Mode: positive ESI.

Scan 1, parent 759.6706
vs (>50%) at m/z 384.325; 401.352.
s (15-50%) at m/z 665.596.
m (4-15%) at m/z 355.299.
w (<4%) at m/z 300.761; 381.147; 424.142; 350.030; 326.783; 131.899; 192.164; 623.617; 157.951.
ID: Ranked ion formulas (unconfirmed): C44H92N2O5P+ (score 0.13, explains 79%). It comes off at 34.0 min.

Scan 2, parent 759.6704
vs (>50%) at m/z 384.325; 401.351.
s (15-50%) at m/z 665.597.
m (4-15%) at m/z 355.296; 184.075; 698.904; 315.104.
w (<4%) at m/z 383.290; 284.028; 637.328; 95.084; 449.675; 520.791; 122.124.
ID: Ranked ion formulas (unconfirmed): C44H92N2O5P+ (score 0.26, explains 76%). It comes off at 33.8 min.

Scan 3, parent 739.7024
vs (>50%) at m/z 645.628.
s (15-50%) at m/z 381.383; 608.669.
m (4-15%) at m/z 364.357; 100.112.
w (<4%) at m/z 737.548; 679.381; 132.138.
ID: Ranked ion formulas (unconfirmed): C49H91N2O2+ (score 0.53, explains 85%). Under C49H91N2O2+: peaks explained: 645.628 C42H81N2O2+, 608.669 C41H86NO+, 381.383 C24H49N2O+, 364.357 C24H46NO+, 100.112 C6H14N+. It comes off at 33.6 min.

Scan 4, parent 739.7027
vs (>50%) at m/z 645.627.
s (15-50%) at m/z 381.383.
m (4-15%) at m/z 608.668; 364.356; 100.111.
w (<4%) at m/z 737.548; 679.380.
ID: Ranked ion formulas (unconfirmed): C49H91N2O2+ (score 0.60, explains 87%). Under C49H91N2O2+: assigned ions: 645.627 C42H81N2O2+, 608.668 C41H86NO+, 381.383 C24H49N2O+, 364.356 C24H46NO+, 100.111 C6H14N+. It comes off at 33.8 min.

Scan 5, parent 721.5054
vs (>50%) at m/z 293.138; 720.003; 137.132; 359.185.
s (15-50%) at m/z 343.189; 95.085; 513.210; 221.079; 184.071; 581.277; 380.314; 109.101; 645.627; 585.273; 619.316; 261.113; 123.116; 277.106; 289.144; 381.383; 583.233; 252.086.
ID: By mass alone: 137.132 C10H17+, 123.116 C9H15+, 109.101 C8H13+, 95.085 C7H11+. It comes off at 33.7 min.

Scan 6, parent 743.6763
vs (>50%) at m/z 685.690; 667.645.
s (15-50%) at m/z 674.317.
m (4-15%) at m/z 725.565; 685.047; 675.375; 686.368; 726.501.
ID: Ion formula probably C49H88N2NaO+. This scan alone may not settle the call. Some main peaks are unassigned, so the spectrum may be mixed. It comes off at 33.7 min.

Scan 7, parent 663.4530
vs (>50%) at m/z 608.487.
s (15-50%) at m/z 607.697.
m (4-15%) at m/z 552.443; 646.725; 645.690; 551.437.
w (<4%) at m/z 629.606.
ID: The ion is C42H64O4P+. This scan alone may not settle the call. Some main peaks are unassigned, so the spectrum may be mixed. It comes off at 33.8 min.

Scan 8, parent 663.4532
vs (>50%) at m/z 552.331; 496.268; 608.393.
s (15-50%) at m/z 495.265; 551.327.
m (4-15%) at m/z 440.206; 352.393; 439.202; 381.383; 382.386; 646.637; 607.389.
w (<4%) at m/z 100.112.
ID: The ion is C42H64O4P+. Some main peaks are unassigned, so the spectrum may be mixed. It comes off at 33.6 min.

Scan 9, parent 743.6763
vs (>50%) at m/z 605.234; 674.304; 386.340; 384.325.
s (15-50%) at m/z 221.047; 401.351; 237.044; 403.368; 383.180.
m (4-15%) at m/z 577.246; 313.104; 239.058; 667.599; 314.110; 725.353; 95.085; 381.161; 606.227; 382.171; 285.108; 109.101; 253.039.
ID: Ion formula probably C49H88N2NaO+. This scan alone may not settle the call. It comes off at 33.7 min.

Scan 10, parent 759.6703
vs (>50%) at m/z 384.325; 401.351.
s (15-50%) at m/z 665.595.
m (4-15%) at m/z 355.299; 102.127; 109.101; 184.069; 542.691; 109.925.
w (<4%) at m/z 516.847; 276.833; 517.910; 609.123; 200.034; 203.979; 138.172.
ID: By mass alone: 102.127 C6H16N+. Ranked ion formulas (unconfirmed): C44H92N2O5P+ (score 0.22, explains 66%). It comes off at 33.7 min.

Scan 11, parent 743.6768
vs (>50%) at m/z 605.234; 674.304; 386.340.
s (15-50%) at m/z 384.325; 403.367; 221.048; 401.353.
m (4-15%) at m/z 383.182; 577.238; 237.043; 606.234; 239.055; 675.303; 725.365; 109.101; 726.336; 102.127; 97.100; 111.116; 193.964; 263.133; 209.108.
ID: Ion formula probably C49H88N2NaO+. This scan alone may not settle the call. It comes off at 33.5 min.

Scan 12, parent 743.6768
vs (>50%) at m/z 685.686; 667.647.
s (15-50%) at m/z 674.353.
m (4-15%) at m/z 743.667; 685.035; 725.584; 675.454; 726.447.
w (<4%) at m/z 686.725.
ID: Ion formula probably C49H88N2NaO+. This scan alone may not settle the call. Some main peaks are unassigned, so the spectrum may be mixed. It comes off at 33.5 min.

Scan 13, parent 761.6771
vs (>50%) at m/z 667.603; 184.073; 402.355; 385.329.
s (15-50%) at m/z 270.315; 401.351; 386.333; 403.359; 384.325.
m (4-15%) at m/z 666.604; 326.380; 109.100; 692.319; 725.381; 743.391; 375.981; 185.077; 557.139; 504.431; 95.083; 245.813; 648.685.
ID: By mass alone: 109.100 C8H13+. It comes off at 33.8 min.

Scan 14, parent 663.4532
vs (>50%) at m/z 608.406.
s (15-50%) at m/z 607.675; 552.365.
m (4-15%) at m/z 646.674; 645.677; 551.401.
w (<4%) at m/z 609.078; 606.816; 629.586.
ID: The ion is C42H64O4P+. This scan alone may not settle the call. Some main peaks are unassigned, so the spectrum may be mixed. It comes off at 33.6 min.

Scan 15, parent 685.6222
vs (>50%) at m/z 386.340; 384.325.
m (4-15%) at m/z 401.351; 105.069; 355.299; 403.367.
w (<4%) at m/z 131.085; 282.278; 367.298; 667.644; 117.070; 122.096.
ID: Ion formula probably C44H81N2O3+. Estimated probability 0.67. It comes off at 33.8 min.
Chance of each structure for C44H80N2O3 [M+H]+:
- CCCCCCCCCCCCCCCCCC(=O)NCc1cccc(CNC(=O)CCCCCCCCCCC(O)CCCCCC)c1 (15%)
- CCCCCCCCCCCCCCCCCC(=O)NCc1ccc(CNC(=O)CCCCCCCCCCC(O)CCCCCC)cc1 (in silico) (4%)
- none of these (81%)
Annotated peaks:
- 105.069 = C8H9+
- 355.299 = C25H39O+
- 384.325 = C26H42NO+
- 386.340 = C26H44NO+
- 401.351 = C26H45N2O+
- 403.367 = C26H47N2O+

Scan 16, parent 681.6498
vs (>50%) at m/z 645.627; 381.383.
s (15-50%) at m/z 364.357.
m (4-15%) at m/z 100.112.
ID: [M+H]+ of C42H84N2O4; a weak lead is CCCCCCC(O)CCCCCCCCCCC(=O)NCCCCCCNC(=O)CCCCCCCCCCC(O)CCCCCC or something close to it. Likely class: Fatty Acyls. Estimated probability 0.58. It comes off at 33.6 min.
Chance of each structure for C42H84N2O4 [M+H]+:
- CCCCCCC(O)CCCCCCCCCCC(=O)NCCCCCCNC(=O)CCCCCCCCCCC(O)CCCCCC (58%)
- none of these (42%)
Annotated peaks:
- 100.112 = C6H14N+
- 364.357 = C24H46NO+
- 381.383 = C24H49N2O+
- 645.627 = C42H81N2O2+ loss of 2 H2O

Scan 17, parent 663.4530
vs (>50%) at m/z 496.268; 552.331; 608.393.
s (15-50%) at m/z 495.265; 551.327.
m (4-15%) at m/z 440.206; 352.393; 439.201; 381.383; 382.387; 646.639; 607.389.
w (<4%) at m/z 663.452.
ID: The ion is C42H64O4P+. Some main peaks are unassigned, so the spectrum may be mixed. It comes off at 33.8 min.

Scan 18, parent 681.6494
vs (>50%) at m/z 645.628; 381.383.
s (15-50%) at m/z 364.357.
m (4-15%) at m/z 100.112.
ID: [M+H]+ of C42H84N2O4; a weak lead is CCCCCCC(O)CCCCCCCCCCC(=O)NCCCCCCNC(=O)CCCCCCCCCCC(O)CCCCCC or something close to it. Estimated probability 0.58. It comes off at 33.9 min.
Chance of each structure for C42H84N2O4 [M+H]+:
- CCCCCCC(O)CCCCCCCCCCC(=O)NCCCCCCNC(=O)CCCCCCCCCCC(O)CCCCCC (58%)
- none of these (42%)
Annotated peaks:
- 100.112 = C6H14N+
- 364.357 = C24H46NO+
- 381.383 = C24H49N2O+
- 645.628 = C42H81N2O2+ loss of 2 H2O

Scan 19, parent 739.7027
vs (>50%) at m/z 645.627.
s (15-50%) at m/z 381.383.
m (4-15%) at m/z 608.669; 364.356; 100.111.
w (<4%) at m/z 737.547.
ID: Ranked ion formulas (unconfirmed): C49H91N2O2+ (score 0.59, explains 83%). Under C49H91N2O2+: peaks explained: 645.627 C42H81N2O2+, 608.669 C41H86NO+, 381.383 C24H49N2O+, 364.356 C24H46NO+, 100.111 C6H14N+. It comes off at 33.9 min.

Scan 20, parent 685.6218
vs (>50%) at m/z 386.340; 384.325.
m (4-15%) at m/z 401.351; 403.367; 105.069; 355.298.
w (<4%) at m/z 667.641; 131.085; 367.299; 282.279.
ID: Ion formula probably C44H81N2O3+. Estimated probability 0.67. It comes off at 33.6 min.
Chance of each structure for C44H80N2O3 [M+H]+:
- CCCCCCCCCCCCCCCCCC(=O)NCc1cccc(CNC(=O)CCCCCCCCCCC(O)CCCCCC)c1 (15%)
- CCCCCCCCCCCCCCCCCC(=O)NCc1ccc(CNC(=O)CCCCCCCCCCC(O)CCCCCC)cc1 (in silico) (4%)
- none of these (81%)
Annotated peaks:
- 105.069 = C8H9+
- 355.298 = C25H39O+
- 384.325 = C26H42NO+
- 386.340 = C26H44NO+
- 401.351 = C26H45N2O+
- 403.367 = C26H47N2O+

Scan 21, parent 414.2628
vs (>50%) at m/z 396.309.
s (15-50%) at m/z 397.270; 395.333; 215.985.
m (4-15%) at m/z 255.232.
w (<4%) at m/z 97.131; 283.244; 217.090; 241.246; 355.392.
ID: The ion is C25H36NO4+. This scan alone may not settle the call. Some main peaks are unassigned, so the spectrum may be mixed. It comes off at 34.0 min.

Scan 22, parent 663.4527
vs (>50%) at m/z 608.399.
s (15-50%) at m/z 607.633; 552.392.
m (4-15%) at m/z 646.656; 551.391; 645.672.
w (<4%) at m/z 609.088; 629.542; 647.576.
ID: Likely Tris(2,4-di-tert-butylphenyl)phosphate, CC(C)(C)c1ccc(OP(=O)(Oc2ccc(C(C)(C)C)cc2C(C)(C)C)Oc2ccc(C(C)(C)C)cc2C(C)(C)C)c(C(C)(C)C)c1 (C42H63O4P, [M+H]+). Likely class: Organic phosphoric acids and derivatives. This scan alone may not settle the call. Estimated probability 0.77. It comes off at 33.9 min.
Chance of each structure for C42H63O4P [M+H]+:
- Tris(2,4-di-tert-butylphenyl)phosphate, CC(C)(C)c1ccc(OP(=O)(Oc2ccc(C(C)(C)C)cc2C(C)(C)C)Oc2ccc(C(C)(C)C)cc2C(C)(C)C)c(C(C)(C)C)c1 (77%)
- none of these (23%)
Annotated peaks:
- 608.399 = C38H57O4P+•

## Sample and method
Source given for the study: soil microbial community
MS platform: LTQ Orbitrap Velos Pro
Study design: Arid grassland soil was dried at 45 C for 7 days to simulate summer drought, then wet to 19% water content. The soil lipidome was profiled over the first 180 min after wet-up, compared with the dry soil at 0 min.
Time: 30 min after wet-up
Material: arid grassland soil
Treatment: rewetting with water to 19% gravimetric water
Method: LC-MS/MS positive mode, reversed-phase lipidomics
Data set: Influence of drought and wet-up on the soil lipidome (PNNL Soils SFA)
Keywords: soil lipidomics, drought, wet-up
